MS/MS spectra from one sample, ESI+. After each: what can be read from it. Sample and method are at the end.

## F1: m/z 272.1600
strong (>30%): 127.0866 [C6H11N2O+] 155.0816 [C7H11N2O2+]
medium (5-30%): 215.1393 [C10H19N2O3+ loss of C2H3NO] 272.1604 [C12H22N3O4+ precursor]
weak (<5%): 255.1339 [C12H19N2O4+ loss of NH3]
[M+H]+ of C12H21N3O4; probably Gly-Pro-Val, CC(C)C(NC(=O)C1CCCN1C(=O)CN)C(=O)O or a near isomer. Likely class: Polypeptides. tR 31 s.
Ranked candidates for C12H21N3O4 [M+H]+: Gly-Pro-Val, CC(C)C(NC(=O)C1CCCN1C(=O)CN)C(=O)O 0.74 | other 0.26

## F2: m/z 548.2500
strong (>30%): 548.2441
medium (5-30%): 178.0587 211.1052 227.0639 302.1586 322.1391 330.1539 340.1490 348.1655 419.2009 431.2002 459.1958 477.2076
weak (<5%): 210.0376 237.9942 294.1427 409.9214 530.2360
No confident match or formula. tR 50 s.

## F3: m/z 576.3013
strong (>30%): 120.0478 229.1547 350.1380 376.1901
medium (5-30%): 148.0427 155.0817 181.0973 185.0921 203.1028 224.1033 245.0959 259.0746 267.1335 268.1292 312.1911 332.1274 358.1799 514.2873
Fragments with one fitting formula: 155.0817 C7H11N2O2+. tR 103 s.

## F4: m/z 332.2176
strong (>30%): 86.0965 [C5H12N+] 187.1441 [C9H19N2O2+] 215.1392 [C10H19N2O3+] 219.1341 [C9H19N2O4+]
medium (5-30%): 118.0862 [C5H12NO2+] 142.1227 [C8H16NO+] 152.1071 [C9H14NO+] 173.1285 [C8H17N2O2+] 201.1233 [C9H17N2O3+]
weak (<5%): 197.1285 [C10H17N2O2+] 314.2068 [C15H28N3O4+ loss of H2O]
[M+H]+ of C15H29N3O5; a weak lead is Ile-Thr-Val, CCC(C)C(N)C(=O)NC(C(=O)NC(C(=O)O)C(C)C)C(C)O or something close to it. Likely class: Polypeptides. tR 112 s.
Ranked candidates for C15H29N3O5 [M+H]+: Ile-Thr-Val, CCC(C)C(N)C(=O)NC(C(=O)NC(C(=O)O)C(C)C)C(C)O 0.41 | Leu-Thr-Val, CC(C)CC(N)C(=O)NC(C(=O)NC(C(=O)O)C(C)C)C(C)O 0.07 | other 0.52

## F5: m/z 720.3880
strong (>30%): 720.3908 [C32H55N7NaO10+ precursor]
medium (5-30%): 84.0445 [C4H6NO+] 86.0966 [C5H12N+] 102.0550 [C4H8NO2+] 197.1285 [C10H17N2O2+] 215.1386 [C10H19N2O3+] 217.1345 [C13H17N2O+] 225.1241 241.0828 243.1341 245.1293 259.0922 375.2380 575.3176 614.3667 619.3458 658.3940 676.3665
C32H55N7NaO10+; most likely C32H55N7O10 as [M+Na]+. No structure assigned. A better scan would help confirm this. tR 123 s.

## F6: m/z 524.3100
strong (>30%): 217.1185 [C9H17N2O4+] 314.1706 [C14H24N3O5+] 524.3088 [C25H42N5O7+ precursor]
medium (5-30%): 126.0549 [C6H8NO2+] 183.1494 [C10H19N2O+] 195.1122 [C10H15N2O2+] 211.1447 [C11H19N2O2+] 244.1659 [C11H22N3O3+] 281.1486 341.2184 [C16H29N4O4+]
weak (<5%): 86.0965 [C5H12N+]
C25H42N5O7+; most likely C25H41N5O7 as [M+H]+. No structure assigned. tR 127 s.

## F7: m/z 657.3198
strong (>30%): 657.3209 [C30H46N6NaO9+ precursor]
medium (5-30%): 459.2213 556.2745 595.3215 [C29H44N6NaO6+ loss of CH2O3]
weak (<5%): 86.0966 [C5H12N+] 244.1646 245.1689 [C7H22N6NaO2+] 274.1528 [C13H21N3NaO2+] 316.1634 [C15H23N3NaO3+] 336.1526 341.2182 342.2203 362.1688 387.2368 510.2693 613.2940 [C28H42N6NaO8+ loss of C2H4O] 639.3137 [C30H44N6NaO8+ loss of H2O]
C30H46N6NaO9+; most likely C30H46N6O9 as [M+Na]+. No structure assigned. A better scan would help confirm this. tR 134 s.
Ranked candidates for C30H46N6O9 [M+Na]+: CC(C)CC(NC(=O)C1CCCN1C(=O)C1CCC(=O)N1)C(=O)N1CCCC1C(=O)N1CCCC1C(=O)NC(C(=O)O)C(C)O (in silico) 0.10 | CCC(C)C(NC(=O)C1CCCN1C(=O)C1CCC(=O)N1)C(=O)N1CCCC1C(=O)N1CCCC1C(=O)NC(C(=O)O)C(C)O (in silico) 0.06 | other 0.84

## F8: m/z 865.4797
strong (>30%): 226.1187 [C10H16N3O3+] 340.1601 439.1945 449.2744
medium (5-30%): 84.0448 [C4H6NO+] 86.0963 [C5H12N+] 115.0867 [C5H11N2O+] 213.1247 229.1551 [C11H21N2O3+] 243.1106 [C10H11N8+] 323.1365 342.1433 350.2068 [C18H28N3O4+] 425.2512 453.2468 635.3494 [C29H47N8O8+] 636.3387 [C34H46N5O7+] 653.3645
C44H65N8O10+; most likely C22H32N4O5 as [2M+H]+. No structure assigned. Another ion of the same compound would help confirm this. tR 135 s.

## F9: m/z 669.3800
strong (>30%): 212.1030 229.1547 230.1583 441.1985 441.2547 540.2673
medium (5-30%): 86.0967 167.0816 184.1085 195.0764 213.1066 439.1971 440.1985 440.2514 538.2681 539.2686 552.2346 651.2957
Fragments with one fitting formula: 167.0816 C8H11N2O2+, 86.0967 C5H12N+. tR 149 s.

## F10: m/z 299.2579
strong (>30%): 299.2578 [C18H35O3+ precursor]
medium (5-30%): 81.0702 [C6H9+] 83.0856 [C6H11+] 85.1010 [C6H13+] 95.0856 [C7H11+] 109.1015 [C8H13+]
weak (<5%): 79.0398 [C2H7O3+] 97.1015 [C7H13+] 123.1179 [C9H15+] 158.1175
Tentatively the lipid MG 15:0 (C18H36O4, [M+H-H2O]+). tR 293 s.

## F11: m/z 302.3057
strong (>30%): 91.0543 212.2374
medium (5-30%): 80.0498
Fragments with one fitting formula: 91.0543 C7H7+, 80.0498 C5H6N+. Possible markers: 91.0543 (benzyl or tropylium). Candidate ion formulas, none certain: C18H40NO2+ 0.74. tR 315 s.

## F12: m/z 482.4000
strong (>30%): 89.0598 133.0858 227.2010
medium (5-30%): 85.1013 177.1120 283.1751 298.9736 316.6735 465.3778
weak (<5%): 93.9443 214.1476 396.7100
Fragments with one fitting formula: 89.0598 C4H9O2+, 85.1013 C6H13+. Possible markers: 89.0598 (polyethylene glycol unit). tR 336 s.

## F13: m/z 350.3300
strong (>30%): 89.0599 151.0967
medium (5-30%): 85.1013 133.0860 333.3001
Fragments with one fitting formula: 133.0860 C6H13O3+, 89.0599 C4H9O2+, 85.1013 C6H13+. Possible markers: 133.0860 (polyethylene glycol unit), 89.0599 (polyethylene glycol unit). tR 338 s.

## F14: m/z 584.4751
strong (>30%): 89.0598 [C4H9O2+] 133.0862 [C6H13O3+]
medium (5-30%): 85.1015 [C6H13+] 111.1168 [C8H15+] 117.0912 [C6H13O2+] 177.1121 [C8H17O4+] 285.2784 [C18H37O2+] 567.4460 [C30H63O9+ loss of NH3]
weak (<5%): 284.1505
[M+NH4]+ of C30H62O9; a weak lead is CCCCCCCCCCCCCCOCCOCCOCCOCCOCCOCCOCCOCCO or something close to it. Likely class: Organooxygen compounds. tR 341 s.
Ranked candidates for C30H62O9 [M+NH4]+: CCCCCCCCCCCCCCOCCOCCOCCOCCOCCOCCOCCOCCO 0.65 | other 0.35

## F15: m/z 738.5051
strong (>30%): 120.9663 164.0086 [C2H8NNaO4P+] 597.4867
medium (5-30%): 81.0701 [C6H9+] 95.0856 [C7H11+] 121.1013 [C9H13+] 575.5041 695.4720 738.5040 [C39H74NNaO8P+ precursor]
weak (<5%): 97.1014 [C7H13+] 135.1170 [C10H15+]
C39H74NNaO8P+; most likely C39H74NO8P as [M+Na]+. No structure assigned. Likely class: Glycerophospholipids. tR 460 s.

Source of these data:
Sample origin: Bacillus subtilis
Acquired on: Q Exactive
Medium: LB agar
Genotype: wild type
Time: 24 h
Dataset: Pseud Bac timecourse 2
MassIVE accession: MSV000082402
